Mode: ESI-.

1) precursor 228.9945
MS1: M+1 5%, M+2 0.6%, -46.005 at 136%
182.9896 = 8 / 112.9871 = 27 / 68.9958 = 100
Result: Tentative composition C4H3F6O4-. Estimated probability 0.84. Eluted at 16.9 min. Collision energy 53.
Peak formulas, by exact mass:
  68.9958 = CF3-
  182.9896 = C3HF6O2-

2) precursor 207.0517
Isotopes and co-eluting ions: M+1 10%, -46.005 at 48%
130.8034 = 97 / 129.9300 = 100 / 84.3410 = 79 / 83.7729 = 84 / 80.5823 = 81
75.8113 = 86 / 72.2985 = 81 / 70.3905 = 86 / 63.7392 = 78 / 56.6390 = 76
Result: Tentative composition C7H11O7-. This scan alone may not settle the call. Some main peaks are unassigned, so the spectrum may be mixed. Eluted at 16.9 min. Collision energy 53.

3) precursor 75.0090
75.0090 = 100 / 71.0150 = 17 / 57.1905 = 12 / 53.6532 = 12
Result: Tentative composition C2H3O3-. Possibly formed in the source. Eluted at 16.9 min. Collision energy 53.

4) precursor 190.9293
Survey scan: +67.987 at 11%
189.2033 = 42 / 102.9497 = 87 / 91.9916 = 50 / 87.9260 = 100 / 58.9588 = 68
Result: Likely inorganic or metal-containing ion. Estimated probability 0.65. Eluted at 17.0 min. Collision energy 53.

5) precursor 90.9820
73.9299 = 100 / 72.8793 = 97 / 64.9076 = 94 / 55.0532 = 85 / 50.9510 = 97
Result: Likely inorganic or metal-containing ion. Estimated probability 0.65. The spectrum may be mixed. Eluted at 17.0 min. Collision energy 53.

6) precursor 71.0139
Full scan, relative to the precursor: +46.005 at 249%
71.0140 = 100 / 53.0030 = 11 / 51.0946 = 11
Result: Tentative composition C3H3O2-. Possibly formed in the source. Estimated probability 0.77. Eluted at 17.0 min. Collision energy 53.
Peak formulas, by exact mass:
  53.0030 = C3HO-
  71.0140 = C3H3O2- precursor

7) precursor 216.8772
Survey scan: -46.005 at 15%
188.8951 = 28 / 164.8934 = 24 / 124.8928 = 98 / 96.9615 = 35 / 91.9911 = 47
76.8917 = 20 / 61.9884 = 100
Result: Likely inorganic or metal-containing ion. Estimated probability 0.80. Eluted at 17.1 min. Collision energy 53.

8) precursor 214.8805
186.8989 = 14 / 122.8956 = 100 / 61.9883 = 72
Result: Likely inorganic or metal-containing ion. Estimated probability 0.80. Eluted at 17.2 min. Collision energy 53.

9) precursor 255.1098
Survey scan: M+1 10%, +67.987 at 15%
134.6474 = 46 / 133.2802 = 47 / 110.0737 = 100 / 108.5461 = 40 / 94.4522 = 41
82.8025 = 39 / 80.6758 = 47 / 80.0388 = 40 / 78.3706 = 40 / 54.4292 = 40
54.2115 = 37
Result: Tentative composition C10H15N4O4-. Some main peaks are unassigned, so the spectrum may be mixed. Eluted at 17.2 min. Collision energy 53.

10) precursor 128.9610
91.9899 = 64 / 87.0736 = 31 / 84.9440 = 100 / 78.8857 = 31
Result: Likely inorganic or metal-containing ion. Estimated probability 0.80. The spectrum may be mixed. Eluted at 17.2 min. Collision energy 53.

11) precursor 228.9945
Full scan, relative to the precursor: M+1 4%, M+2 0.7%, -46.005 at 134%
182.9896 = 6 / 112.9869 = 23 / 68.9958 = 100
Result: Tentative composition C4H3F6O4-. Estimated probability 0.84. Eluted at 17.2 min. Collision energy 53.
Peak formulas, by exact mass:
  68.9958 = CF3-
  182.9896 = C3HF6O2-

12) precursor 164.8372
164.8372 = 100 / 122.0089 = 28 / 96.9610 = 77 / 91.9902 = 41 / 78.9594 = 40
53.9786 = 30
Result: Likely inorganic or metal-containing ion. Estimated probability 0.65. Eluted at 17.2 min. Collision energy 53.

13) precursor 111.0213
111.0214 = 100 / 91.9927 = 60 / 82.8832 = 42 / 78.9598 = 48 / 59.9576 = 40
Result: Likely inorganic or metal-containing ion. Estimated probability 0.65. Eluted at 17.3 min. Collision energy 53.

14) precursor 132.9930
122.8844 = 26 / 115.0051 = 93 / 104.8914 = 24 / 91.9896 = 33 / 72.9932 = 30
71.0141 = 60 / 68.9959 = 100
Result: By mass alone: 71.0141 C3H3O2-. No confident formula. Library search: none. The spectrum may be mixed. Eluted at 17.3 min. Collision energy 53.

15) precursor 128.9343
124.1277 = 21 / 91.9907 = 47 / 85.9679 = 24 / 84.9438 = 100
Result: Likely inorganic or metal-containing ion. Estimated probability 0.80. The spectrum may be mixed. Eluted at 17.3 min. Collision energy 53.

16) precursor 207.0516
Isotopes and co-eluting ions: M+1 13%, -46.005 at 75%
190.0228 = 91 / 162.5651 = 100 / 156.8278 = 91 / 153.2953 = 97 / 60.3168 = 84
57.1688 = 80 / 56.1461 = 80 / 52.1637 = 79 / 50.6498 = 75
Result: Tentative composition C7H11O7-. This scan alone may not settle the call. Some main peaks are unassigned, so the spectrum may be mixed. Eluted at 17.3 min. Collision energy 53.

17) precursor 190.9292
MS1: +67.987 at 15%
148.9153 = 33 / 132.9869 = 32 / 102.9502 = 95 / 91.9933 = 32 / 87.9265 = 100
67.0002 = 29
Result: Likely inorganic or metal-containing ion. Estimated probability 0.80. Eluted at 17.4 min. Collision energy 53.

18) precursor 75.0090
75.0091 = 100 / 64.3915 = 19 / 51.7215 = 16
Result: Ion formula C2H3O3-; adduct and structure open. This scan alone may not settle the call. Eluted at 17.4 min. Collision energy 53.

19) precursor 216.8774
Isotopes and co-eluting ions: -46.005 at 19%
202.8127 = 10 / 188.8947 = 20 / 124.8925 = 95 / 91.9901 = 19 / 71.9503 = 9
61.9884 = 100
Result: Likely inorganic or metal-containing ion. Estimated probability 0.80. Eluted at 17.5 min. Collision energy 53.

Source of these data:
Instrument: Thermo Q Exactive Orbitrap
Run type: pooled QC
Run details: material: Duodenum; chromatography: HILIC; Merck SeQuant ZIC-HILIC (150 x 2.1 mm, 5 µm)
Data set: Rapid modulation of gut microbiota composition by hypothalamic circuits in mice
